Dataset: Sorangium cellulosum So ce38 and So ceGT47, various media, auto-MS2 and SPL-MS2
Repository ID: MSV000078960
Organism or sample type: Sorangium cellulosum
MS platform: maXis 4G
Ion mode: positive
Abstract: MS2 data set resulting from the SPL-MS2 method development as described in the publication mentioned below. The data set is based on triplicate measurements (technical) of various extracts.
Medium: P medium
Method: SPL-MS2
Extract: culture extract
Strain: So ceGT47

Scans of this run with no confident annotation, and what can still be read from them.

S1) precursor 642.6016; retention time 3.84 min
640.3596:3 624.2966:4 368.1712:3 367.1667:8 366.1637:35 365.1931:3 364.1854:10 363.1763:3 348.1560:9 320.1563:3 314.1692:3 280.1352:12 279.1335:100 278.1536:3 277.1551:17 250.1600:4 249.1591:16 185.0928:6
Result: Ion formula probably C39H80NO5+. Some main peaks are unassigned, so the spectrum may be mixed.

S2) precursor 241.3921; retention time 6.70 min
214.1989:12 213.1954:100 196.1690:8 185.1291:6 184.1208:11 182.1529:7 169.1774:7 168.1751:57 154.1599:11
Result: No confident match or formula.

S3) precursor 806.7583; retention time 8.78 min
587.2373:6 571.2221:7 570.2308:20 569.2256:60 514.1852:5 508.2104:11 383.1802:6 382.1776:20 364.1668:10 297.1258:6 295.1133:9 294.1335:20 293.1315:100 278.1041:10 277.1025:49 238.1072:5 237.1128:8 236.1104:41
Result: Ion formula probably C51H100NO5+.

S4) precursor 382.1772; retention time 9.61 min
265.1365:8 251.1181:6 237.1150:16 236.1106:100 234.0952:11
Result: [M+H]+ of C18H27N3O4S; probably Lipothiazole B, CCCCCCCc1nc(C=CC(=O)NCC(=O)NC(C)C(=O)O)cs1 or a near isomer. Class: Carboxylic acids and derivatives.
Structure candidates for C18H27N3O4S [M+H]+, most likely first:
  Lipothiazole B, CCCCCCCc1nc(C=CC(=O)NCC(=O)NC(C)C(=O)O)cs1, p=21%
  something else, p=79%
Peak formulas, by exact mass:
  234.0952 C13H16NOS+
  236.1106 C13H18NOS+
  251.1181 C16H15N2O+
  265.1365 C14H21N2OS+

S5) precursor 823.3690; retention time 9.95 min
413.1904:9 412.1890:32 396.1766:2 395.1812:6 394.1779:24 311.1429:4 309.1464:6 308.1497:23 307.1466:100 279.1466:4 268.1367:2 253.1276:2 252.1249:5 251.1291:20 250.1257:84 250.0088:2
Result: [2M+H]+ of C19H29N3O5S; a weak lead is Lipothiazole D, CC(C)CCCCCc1nc(C=CC(=O)NCC(=O)NC(CO)C(=O)O)cs1 or something close to it. Another ion of the same compound would help confirm this.
Peak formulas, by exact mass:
  250.1257 C14H20NOS+

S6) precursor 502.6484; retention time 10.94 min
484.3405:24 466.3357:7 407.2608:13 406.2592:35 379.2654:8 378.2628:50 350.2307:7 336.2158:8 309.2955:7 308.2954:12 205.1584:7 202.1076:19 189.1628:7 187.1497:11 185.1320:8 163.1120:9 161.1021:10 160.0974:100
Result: Low-mass fragments fit 160.0974 C7H14NO3+.

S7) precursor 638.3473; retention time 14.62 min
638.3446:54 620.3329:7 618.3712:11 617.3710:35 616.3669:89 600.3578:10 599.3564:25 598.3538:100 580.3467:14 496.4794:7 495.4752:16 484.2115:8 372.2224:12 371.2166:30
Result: Ion formula C35H53NNaO6S+; adduct and structure open. Another ion of the same compound would help confirm this.
